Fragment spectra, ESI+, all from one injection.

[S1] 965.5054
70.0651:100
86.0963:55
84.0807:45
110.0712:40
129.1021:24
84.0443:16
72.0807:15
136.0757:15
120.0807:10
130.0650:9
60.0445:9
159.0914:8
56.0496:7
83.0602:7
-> Low-mass fragments fit 159.0914 C10H11N2+, 136.0757 C8H10NO+, 130.0650 C9H8N+, 129.1021 C6H13N2O+, 120.0807 C8H10N+, 110.0712 C5H8N3+, 86.0963 C5H12N+, 84.0807 C5H10N+, 84.0443 C4H6NO+, 83.0602 C4H7N2+, 72.0807 C4H10N+, 70.0651 C4H8N+, 60.0445 C2H6NO+, 56.0496 C3H6N+. tR 290 s.

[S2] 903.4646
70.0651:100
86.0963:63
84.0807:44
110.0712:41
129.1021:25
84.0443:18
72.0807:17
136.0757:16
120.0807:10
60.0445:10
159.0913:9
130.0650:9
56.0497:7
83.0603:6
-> Low-mass fragments fit 159.0913 C10H11N2+, 136.0757 C8H10NO+, 130.0650 C9H8N+, 129.1021 C6H13N2O+, 120.0807 C8H10N+, 110.0712 C5H8N3+, 86.0963 C5H12N+, 84.0807 C5H10N+, 84.0443 C4H6NO+, 83.0603 C4H7N2+, 72.0807 C4H10N+, 70.0651 C4H8N+, 60.0445 C2H6NO+, 56.0497 C3H6N+. tR 290 s.

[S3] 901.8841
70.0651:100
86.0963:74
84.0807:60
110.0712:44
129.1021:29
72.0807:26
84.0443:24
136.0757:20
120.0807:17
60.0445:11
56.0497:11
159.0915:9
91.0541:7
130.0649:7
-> Low-mass fragments fit 159.0915 C10H11N2+, 136.0757 C8H10NO+, 130.0649 C9H8N+, 129.1021 C6H13N2O+, 120.0807 C8H10N+, 110.0712 C5H8N3+, 91.0541 C7H7+, 86.0963 C5H12N+, 84.0807 C5H10N+, 84.0443 C4H6NO+, 72.0807 C4H10N+, 70.0651 C4H8N+, 60.0445 C2H6NO+, 56.0497 C3H6N+. tR 290 s.

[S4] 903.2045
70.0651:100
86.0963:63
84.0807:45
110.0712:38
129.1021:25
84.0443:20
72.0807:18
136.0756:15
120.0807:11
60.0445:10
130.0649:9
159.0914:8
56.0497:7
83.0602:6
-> Low-mass fragments fit 159.0914 C10H11N2+, 136.0756 C8H10NO+, 130.0649 C9H8N+, 129.1021 C6H13N2O+, 120.0807 C8H10N+, 110.0712 C5H8N3+, 86.0963 C5H12N+, 84.0807 C5H10N+, 84.0443 C4H6NO+, 83.0602 C4H7N2+, 72.0807 C4H10N+, 70.0651 C4H8N+, 60.0445 C2H6NO+, 56.0497 C3H6N+. tR 291 s.

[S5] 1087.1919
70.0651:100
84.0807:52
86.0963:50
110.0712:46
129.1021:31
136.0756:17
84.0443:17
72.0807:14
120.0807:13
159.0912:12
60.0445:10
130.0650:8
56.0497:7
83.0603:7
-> Low-mass fragments fit 159.0912 C10H11N2+, 136.0756 C8H10NO+, 130.0650 C9H8N+, 129.1021 C6H13N2O+, 120.0807 C8H10N+, 110.0712 C5H8N3+, 86.0963 C5H12N+, 84.0807 C5H10N+, 84.0443 C4H6NO+, 83.0603 C4H7N2+, 72.0807 C4H10N+, 70.0651 C4H8N+, 60.0445 C2H6NO+, 56.0497 C3H6N+. tR 291 s.

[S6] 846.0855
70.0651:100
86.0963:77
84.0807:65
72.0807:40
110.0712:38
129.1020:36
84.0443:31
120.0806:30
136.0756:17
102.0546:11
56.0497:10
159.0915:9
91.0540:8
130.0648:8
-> Low-mass fragments fit 159.0915 C10H11N2+, 136.0756 C8H10NO+, 130.0648 C9H8N+, 129.1020 C6H13N2O+, 120.0806 C8H10N+, 110.0712 C5H8N3+, 102.0546 C4H8NO2+, 91.0540 C7H7+, 86.0963 C5H12N+, 84.0807 C5H10N+, 84.0443 C4H6NO+, 72.0807 C4H10N+, 70.0651 C4H8N+, 56.0497 C3H6N+. tR 292 s.

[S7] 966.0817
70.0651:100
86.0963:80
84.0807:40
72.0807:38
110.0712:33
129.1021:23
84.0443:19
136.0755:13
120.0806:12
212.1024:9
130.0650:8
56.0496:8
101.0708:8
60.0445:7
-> Low-mass fragments fit 136.0755 C8H10NO+, 130.0650 C9H8N+, 129.1021 C6H13N2O+, 120.0806 C8H10N+, 110.0712 C5H8N3+, 101.0708 C4H9N2O+, 86.0963 C5H12N+, 84.0807 C5H10N+, 84.0443 C4H6NO+, 72.0807 C4H10N+, 70.0651 C4H8N+, 60.0445 C2H6NO+, 56.0496 C3H6N+. tR 292 s.

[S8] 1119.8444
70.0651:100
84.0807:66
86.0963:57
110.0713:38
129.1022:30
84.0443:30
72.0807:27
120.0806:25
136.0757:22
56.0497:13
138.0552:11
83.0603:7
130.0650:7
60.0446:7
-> Low-mass fragments fit 138.0552 C7H8NO2+, 136.0757 C8H10NO+, 130.0650 C9H8N+, 129.1022 C6H13N2O+, 120.0806 C8H10N+, 110.0713 C5H8N3+, 86.0963 C5H12N+, 84.0807 C5H10N+, 84.0443 C4H6NO+, 83.0603 C4H7N2+, 72.0807 C4H10N+, 70.0651 C4H8N+, 60.0446 C2H6NO+, 56.0497 C3H6N+. tR 294 s.

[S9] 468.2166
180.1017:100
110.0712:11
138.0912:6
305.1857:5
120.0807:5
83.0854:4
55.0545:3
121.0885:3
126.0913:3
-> Candidate ion formulas, none certain: C22H34N3O6S+ 0.42. Low-mass fragments fit 138.0912 C8H12NO+, 110.0712 C5H8N3+. tR 295 s.

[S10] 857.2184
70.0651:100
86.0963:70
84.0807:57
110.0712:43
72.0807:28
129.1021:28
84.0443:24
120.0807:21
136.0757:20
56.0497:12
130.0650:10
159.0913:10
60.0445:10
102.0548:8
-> Low-mass fragments fit 159.0913 C10H11N2+, 136.0757 C8H10NO+, 130.0650 C9H8N+, 129.1021 C6H13N2O+, 120.0807 C8H10N+, 110.0712 C5H8N3+, 102.0548 C4H8NO2+, 86.0963 C5H12N+, 84.0807 C5H10N+, 84.0443 C4H6NO+, 72.0807 C4H10N+, 70.0651 C4H8N+, 60.0445 C2H6NO+, 56.0497 C3H6N+. tR 296 s.

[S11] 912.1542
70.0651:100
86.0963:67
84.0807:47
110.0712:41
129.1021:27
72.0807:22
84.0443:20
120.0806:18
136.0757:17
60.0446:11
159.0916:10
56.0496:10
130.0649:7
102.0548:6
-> Low-mass fragments fit 159.0916 C10H11N2+, 136.0757 C8H10NO+, 130.0649 C9H8N+, 129.1021 C6H13N2O+, 120.0806 C8H10N+, 110.0712 C5H8N3+, 102.0548 C4H8NO2+, 86.0963 C5H12N+, 84.0807 C5H10N+, 84.0443 C4H6NO+, 72.0807 C4H10N+, 70.0651 C4H8N+, 60.0446 C2H6NO+, 56.0496 C3H6N+. tR 298 s.

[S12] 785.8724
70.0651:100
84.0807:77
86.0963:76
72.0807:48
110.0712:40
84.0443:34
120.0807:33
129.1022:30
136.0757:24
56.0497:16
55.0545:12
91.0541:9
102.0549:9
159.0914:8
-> Low-mass fragments fit 159.0914 C10H11N2+, 136.0757 C8H10NO+, 129.1022 C6H13N2O+, 120.0807 C8H10N+, 110.0712 C5H8N3+, 102.0549 C4H8NO2+, 91.0541 C7H7+, 86.0963 C5H12N+, 84.0807 C5H10N+, 84.0443 C4H6NO+, 72.0807 C4H10N+, 70.0651 C4H8N+, 56.0497 C3H6N+, 55.0545 C4H7+. tR 298 s.

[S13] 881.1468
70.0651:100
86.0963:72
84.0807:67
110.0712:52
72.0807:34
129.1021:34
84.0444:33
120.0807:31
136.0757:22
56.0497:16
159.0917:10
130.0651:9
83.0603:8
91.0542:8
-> Low-mass fragments fit 159.0917 C10H11N2+, 136.0757 C8H10NO+, 130.0651 C9H8N+, 129.1021 C6H13N2O+, 120.0807 C8H10N+, 110.0712 C5H8N3+, 91.0542 C7H7+, 86.0963 C5H12N+, 84.0807 C5H10N+, 84.0444 C4H6NO+, 83.0603 C4H7N2+, 72.0807 C4H10N+, 70.0651 C4H8N+, 56.0497 C3H6N+. tR 299 s.

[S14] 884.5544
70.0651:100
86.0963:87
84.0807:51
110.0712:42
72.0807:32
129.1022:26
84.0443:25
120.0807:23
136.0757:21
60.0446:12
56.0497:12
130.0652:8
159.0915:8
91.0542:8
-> Low-mass fragments fit 159.0915 C10H11N2+, 136.0757 C8H10NO+, 130.0652 C9H8N+, 129.1022 C6H13N2O+, 120.0807 C8H10N+, 110.0712 C5H8N3+, 91.0542 C7H7+, 86.0963 C5H12N+, 84.0807 C5H10N+, 84.0443 C4H6NO+, 72.0807 C4H10N+, 70.0651 C4H8N+, 60.0446 C2H6NO+, 56.0497 C3H6N+. tR 299 s.

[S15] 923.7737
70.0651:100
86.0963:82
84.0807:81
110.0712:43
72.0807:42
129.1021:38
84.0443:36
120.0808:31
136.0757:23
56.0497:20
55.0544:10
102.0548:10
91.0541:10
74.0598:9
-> Low-mass fragments fit 136.0757 C8H10NO+, 129.1021 C6H13N2O+, 120.0808 C8H10N+, 110.0712 C5H8N3+, 102.0548 C4H8NO2+, 91.0541 C7H7+, 86.0963 C5H12N+, 84.0807 C5H10N+, 84.0443 C4H6NO+, 74.0598 C3H8NO+, 72.0807 C4H10N+, 70.0651 C4H8N+, 56.0497 C3H6N+, 55.0544 C4H7+. tR 303 s.

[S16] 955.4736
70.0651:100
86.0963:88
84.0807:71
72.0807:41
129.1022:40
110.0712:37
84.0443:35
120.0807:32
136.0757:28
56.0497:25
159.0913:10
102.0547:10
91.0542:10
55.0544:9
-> Low-mass fragments fit 159.0913 C10H11N2+, 136.0757 C8H10NO+, 129.1022 C6H13N2O+, 120.0807 C8H10N+, 110.0712 C5H8N3+, 102.0547 C4H8NO2+, 91.0542 C7H7+, 86.0963 C5H12N+, 84.0807 C5H10N+, 84.0443 C4H6NO+, 72.0807 C4H10N+, 70.0651 C4H8N+, 56.0497 C3H6N+, 55.0544 C4H7+. tR 307 s.

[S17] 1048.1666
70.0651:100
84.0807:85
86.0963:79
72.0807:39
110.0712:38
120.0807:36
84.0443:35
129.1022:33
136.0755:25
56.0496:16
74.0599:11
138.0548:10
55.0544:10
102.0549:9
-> Low-mass fragments fit 138.0548 C7H8NO2+, 136.0755 C8H10NO+, 129.1022 C6H13N2O+, 120.0807 C8H10N+, 110.0712 C5H8N3+, 102.0549 C4H8NO2+, 86.0963 C5H12N+, 84.0807 C5H10N+, 84.0443 C4H6NO+, 74.0599 C3H8NO+, 72.0807 C4H10N+, 70.0651 C4H8N+, 56.0496 C3H6N+, 55.0544 C4H7+. tR 307 s.

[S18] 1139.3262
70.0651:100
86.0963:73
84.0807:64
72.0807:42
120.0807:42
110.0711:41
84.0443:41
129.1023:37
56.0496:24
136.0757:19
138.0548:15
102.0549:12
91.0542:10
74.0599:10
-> Low-mass fragments fit 138.0548 C7H8NO2+, 136.0757 C8H10NO+, 129.1023 C6H13N2O+, 120.0807 C8H10N+, 110.0711 C5H8N3+, 102.0549 C4H8NO2+, 91.0542 C7H7+, 86.0963 C5H12N+, 84.0807 C5H10N+, 84.0443 C4H6NO+, 74.0599 C3H8NO+, 72.0807 C4H10N+, 70.0651 C4H8N+, 56.0496 C3H6N+. tR 308 s.

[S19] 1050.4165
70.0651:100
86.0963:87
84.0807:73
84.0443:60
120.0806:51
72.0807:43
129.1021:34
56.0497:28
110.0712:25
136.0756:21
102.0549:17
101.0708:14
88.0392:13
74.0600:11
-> Low-mass fragments fit 136.0756 C8H10NO+, 129.1021 C6H13N2O+, 120.0806 C8H10N+, 110.0712 C5H8N3+, 102.0549 C4H8NO2+, 101.0708 C4H9N2O+, 88.0392 C3H6NO2+, 86.0963 C5H12N+, 84.0807 C5H10N+, 84.0443 C4H6NO+, 74.0600 C3H8NO+, 72.0807 C4H10N+, 70.0651 C4H8N+, 56.0497 C3H6N+. tR 308 s.

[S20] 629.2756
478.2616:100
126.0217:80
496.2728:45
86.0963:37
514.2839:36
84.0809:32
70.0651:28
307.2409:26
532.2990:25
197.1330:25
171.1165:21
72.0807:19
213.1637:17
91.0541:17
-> Likely formula C26H45NO11S2 ([M+NH4]+, ion C26H49N2O11S2+). Class: Steroids and steroid derivatives. (p = 0.91). tR 308 s.
Assigned peaks: 70.0651 C4H8N+; 72.0807 C4H10N+; 84.0809 C5H10N+; 86.0963 C5H12N+; 91.0541 C7H7+; 126.0217 C2H8NO3S+; 171.1165 C13H15+; 197.1330 C15H17+; 213.1637 C16H21+; 496.2728 C22H42NO11+; 532.2990 C25H44N2O10+•

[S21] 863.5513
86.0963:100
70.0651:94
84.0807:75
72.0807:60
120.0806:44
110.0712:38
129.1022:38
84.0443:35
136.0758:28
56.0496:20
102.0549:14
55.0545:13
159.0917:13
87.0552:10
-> Low-mass fragments fit 159.0917 C10H11N2+, 136.0758 C8H10NO+, 129.1022 C6H13N2O+, 120.0806 C8H10N+, 110.0712 C5H8N3+, 102.0549 C4H8NO2+, 87.0552 C3H7N2O+, 86.0963 C5H12N+, 84.0807 C5H10N+, 84.0443 C4H6NO+, 72.0807 C4H10N+, 70.0651 C4H8N+, 56.0496 C3H6N+, 55.0545 C4H7+. tR 309 s.

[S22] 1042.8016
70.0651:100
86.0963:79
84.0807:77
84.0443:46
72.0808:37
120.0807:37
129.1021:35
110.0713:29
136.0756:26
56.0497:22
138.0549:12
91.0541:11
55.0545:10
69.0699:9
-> Low-mass fragments fit 138.0549 C7H8NO2+, 136.0756 C8H10NO+, 129.1021 C6H13N2O+, 120.0807 C8H10N+, 110.0713 C5H8N3+, 91.0541 C7H7+, 86.0963 C5H12N+, 84.0807 C5H10N+, 84.0443 C4H6NO+, 72.0808 C4H10N+, 70.0651 C4H8N+, 69.0699 C5H9+, 56.0497 C3H6N+, 55.0545 C4H7+. tR 309 s.

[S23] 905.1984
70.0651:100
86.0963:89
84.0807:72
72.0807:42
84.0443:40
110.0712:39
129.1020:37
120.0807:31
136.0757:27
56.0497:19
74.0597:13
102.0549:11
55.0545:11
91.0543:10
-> Low-mass fragments fit 136.0757 C8H10NO+, 129.1020 C6H13N2O+, 120.0807 C8H10N+, 110.0712 C5H8N3+, 102.0549 C4H8NO2+, 91.0543 C7H7+, 86.0963 C5H12N+, 84.0807 C5H10N+, 84.0443 C4H6NO+, 74.0597 C3H8NO+, 72.0807 C4H10N+, 70.0651 C4H8N+, 56.0497 C3H6N+, 55.0545 C4H7+. tR 309 s.

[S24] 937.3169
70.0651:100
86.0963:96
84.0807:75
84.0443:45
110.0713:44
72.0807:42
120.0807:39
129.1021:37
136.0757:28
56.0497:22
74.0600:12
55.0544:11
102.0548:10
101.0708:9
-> Low-mass fragments fit 136.0757 C8H10NO+, 129.1021 C6H13N2O+, 120.0807 C8H10N+, 110.0713 C5H8N3+, 102.0548 C4H8NO2+, 101.0708 C4H9N2O+, 86.0963 C5H12N+, 84.0807 C5H10N+, 84.0443 C4H6NO+, 74.0600 C3H8NO+, 72.0807 C4H10N+, 70.0651 C4H8N+, 56.0497 C3H6N+, 55.0544 C4H7+. tR 309 s.

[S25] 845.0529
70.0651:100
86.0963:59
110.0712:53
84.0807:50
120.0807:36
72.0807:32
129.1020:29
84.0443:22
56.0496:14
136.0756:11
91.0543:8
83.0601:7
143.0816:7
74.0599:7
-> Low-mass fragments fit 143.0816 C6H11N2O2+, 136.0756 C8H10NO+, 129.1020 C6H13N2O+, 120.0807 C8H10N+, 110.0712 C5H8N3+, 91.0543 C7H7+, 86.0963 C5H12N+, 84.0807 C5H10N+, 84.0443 C4H6NO+, 83.0601 C4H7N2+, 74.0599 C3H8NO+, 72.0807 C4H10N+, 70.0651 C4H8N+, 56.0496 C3H6N+. tR 314 s.

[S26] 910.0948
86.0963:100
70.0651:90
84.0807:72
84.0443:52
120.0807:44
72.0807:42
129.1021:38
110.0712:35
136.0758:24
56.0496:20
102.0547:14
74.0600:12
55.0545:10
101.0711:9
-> Low-mass fragments fit 136.0758 C8H10NO+, 129.1021 C6H13N2O+, 120.0807 C8H10N+, 110.0712 C5H8N3+, 102.0547 C4H8NO2+, 101.0711 C4H9N2O+, 86.0963 C5H12N+, 84.0807 C5H10N+, 84.0443 C4H6NO+, 74.0600 C3H8NO+, 72.0807 C4H10N+, 70.0651 C4H8N+, 56.0496 C3H6N+, 55.0545 C4H7+. tR 314 s.

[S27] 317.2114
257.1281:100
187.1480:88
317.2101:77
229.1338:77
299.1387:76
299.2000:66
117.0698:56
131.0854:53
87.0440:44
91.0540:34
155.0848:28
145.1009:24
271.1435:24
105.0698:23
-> Composition C20H29O3+; not identified further. (p = 0.96). tR 316 s.
Assigned peaks: 87.0440 C4H7O2+; 91.0540 C7H7+; 105.0698 C8H9+; 117.0698 C9H9+; 131.0854 C10H11+; 145.1009 C11H13+; 155.0848 C12H11+; 187.1480 C14H19+; 299.2000 C20H27O2+ (H2O lost); 317.2101 C20H29O3+ precursor

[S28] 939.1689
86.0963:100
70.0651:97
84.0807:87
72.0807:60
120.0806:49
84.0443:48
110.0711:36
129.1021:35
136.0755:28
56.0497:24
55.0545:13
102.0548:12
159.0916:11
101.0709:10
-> Low-mass fragments fit 159.0916 C10H11N2+, 136.0755 C8H10NO+, 129.1021 C6H13N2O+, 120.0806 C8H10N+, 110.0711 C5H8N3+, 102.0548 C4H8NO2+, 101.0709 C4H9N2O+, 86.0963 C5H12N+, 84.0807 C5H10N+, 84.0443 C4H6NO+, 72.0807 C4H10N+, 70.0651 C4H8N+, 56.0497 C3H6N+, 55.0545 C4H7+. tR 317 s.

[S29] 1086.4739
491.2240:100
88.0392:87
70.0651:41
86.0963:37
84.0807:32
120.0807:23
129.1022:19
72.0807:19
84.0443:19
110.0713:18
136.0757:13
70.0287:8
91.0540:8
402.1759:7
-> Low-mass fragments fit 136.0757 C8H10NO+, 129.1022 C6H13N2O+, 120.0807 C8H10N+, 110.0713 C5H8N3+, 91.0540 C7H7+, 88.0392 C3H6NO2+, 86.0963 C5H12N+, 84.0807 C5H10N+, 84.0443 C4H6NO+, 72.0807 C4H10N+, 70.0651 C4H8N+, 70.0287 C3H4NO+. tR 319 s.

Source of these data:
Source: Mus musculus
Acquired on: Q Exactive
Study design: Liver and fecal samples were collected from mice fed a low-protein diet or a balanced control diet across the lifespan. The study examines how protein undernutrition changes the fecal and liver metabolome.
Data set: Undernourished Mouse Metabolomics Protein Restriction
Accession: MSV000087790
